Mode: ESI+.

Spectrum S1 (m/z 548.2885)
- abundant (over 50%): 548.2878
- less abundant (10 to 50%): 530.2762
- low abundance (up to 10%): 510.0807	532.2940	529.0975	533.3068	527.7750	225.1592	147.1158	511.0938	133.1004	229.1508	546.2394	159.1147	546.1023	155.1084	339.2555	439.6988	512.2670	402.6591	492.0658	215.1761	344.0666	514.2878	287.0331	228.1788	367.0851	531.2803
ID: Neutral losses: H2O to 530.2762, 2 H2O to 512.2670. By mass alone: 147.1158 C11H15+, 133.1004 C10H13+. tR 495 s.

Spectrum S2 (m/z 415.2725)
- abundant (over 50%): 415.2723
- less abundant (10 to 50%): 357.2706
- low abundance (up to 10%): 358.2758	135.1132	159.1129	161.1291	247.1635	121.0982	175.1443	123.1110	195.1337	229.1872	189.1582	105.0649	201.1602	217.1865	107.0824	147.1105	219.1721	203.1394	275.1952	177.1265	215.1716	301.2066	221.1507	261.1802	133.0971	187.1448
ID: By mass alone: 105.0649 C3H9N2O2+. tR 499 s.

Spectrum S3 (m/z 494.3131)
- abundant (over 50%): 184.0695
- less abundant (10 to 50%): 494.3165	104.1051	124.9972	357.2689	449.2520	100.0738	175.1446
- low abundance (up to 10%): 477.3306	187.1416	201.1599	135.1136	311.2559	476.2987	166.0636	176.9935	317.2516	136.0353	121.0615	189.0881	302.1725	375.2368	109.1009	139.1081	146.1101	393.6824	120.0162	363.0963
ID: Neutral losses: C2H7N to 449.2520. By mass alone: 109.1009 C8H13+. tR 511 s.

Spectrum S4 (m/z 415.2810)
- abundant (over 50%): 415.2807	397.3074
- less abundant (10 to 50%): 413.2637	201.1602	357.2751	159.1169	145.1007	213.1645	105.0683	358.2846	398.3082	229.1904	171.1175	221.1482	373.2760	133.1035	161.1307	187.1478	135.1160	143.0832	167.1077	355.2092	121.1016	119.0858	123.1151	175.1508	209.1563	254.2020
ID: Composition C24H40NaO4+; not identified further. tR 507 s.

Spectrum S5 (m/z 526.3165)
- abundant (over 50%): 309.2572
- less abundant (10 to 50%): 355.2626	337.2516	145.1009	310.2594	149.1321	492.3098	201.1630	339.2676	215.1793	161.1311	147.1160	199.1475	356.2653	236.0907	245.1525	227.1778
- low abundance (up to 10%): 213.1626	319.2422	133.1005	526.3146	159.1159	373.2722	136.0388	338.2555	119.0854	154.0496	327.2663
ID: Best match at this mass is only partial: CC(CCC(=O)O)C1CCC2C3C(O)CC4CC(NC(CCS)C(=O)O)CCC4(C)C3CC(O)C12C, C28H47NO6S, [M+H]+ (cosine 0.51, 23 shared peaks). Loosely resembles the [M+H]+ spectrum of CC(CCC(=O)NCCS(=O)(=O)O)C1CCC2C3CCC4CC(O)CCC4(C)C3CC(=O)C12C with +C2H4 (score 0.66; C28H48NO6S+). By mass alone: 159.1159 C12H15+, 149.1321 C11H17+, 147.1160 C11H15+, 145.1009 C11H13+, 133.1005 C10H13+. tR 493 s.

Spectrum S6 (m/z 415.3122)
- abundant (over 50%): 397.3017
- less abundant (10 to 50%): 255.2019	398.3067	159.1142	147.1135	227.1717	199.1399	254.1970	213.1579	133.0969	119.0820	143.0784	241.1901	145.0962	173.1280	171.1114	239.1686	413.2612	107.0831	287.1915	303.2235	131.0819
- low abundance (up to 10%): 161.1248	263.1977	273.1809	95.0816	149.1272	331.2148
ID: Neutral losses: H2O to 397.3017. By mass alone: 149.1272 C6H17N2O2+, 145.0962 C6H13N2O2+. tR 509 s.

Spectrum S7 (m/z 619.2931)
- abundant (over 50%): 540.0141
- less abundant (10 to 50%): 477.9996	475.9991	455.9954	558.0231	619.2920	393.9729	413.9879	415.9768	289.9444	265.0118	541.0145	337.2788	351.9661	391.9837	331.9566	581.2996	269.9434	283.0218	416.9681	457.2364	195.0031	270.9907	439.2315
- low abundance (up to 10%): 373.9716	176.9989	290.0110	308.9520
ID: Neutral losses: C6H10O5 to 457.2364, C6H12O6 to 439.2315. tR 515 s.

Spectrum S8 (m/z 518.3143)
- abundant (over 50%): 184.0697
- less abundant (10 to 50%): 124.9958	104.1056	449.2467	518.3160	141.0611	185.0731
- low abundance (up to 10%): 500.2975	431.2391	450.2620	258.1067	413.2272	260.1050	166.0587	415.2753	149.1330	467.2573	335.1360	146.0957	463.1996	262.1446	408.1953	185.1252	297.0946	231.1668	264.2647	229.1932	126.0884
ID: By mass alone: 149.1330 C11H17+, 104.1056 C5H14NO+. tR 503 s.

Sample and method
Organism: Homo sapiens
Acquired on: maXis
Preparation in this study: C18 reversed-phase LC-MS/MS, positive polarity, maXis instrument.
Material: stool
Clinical group: inflammatory bowel disease
Method: C18 LC-MS/MS, positive mode, maXis
Data set: IBD Biobank Stool Samples - C18-LC-MS/MS Positive Polarity
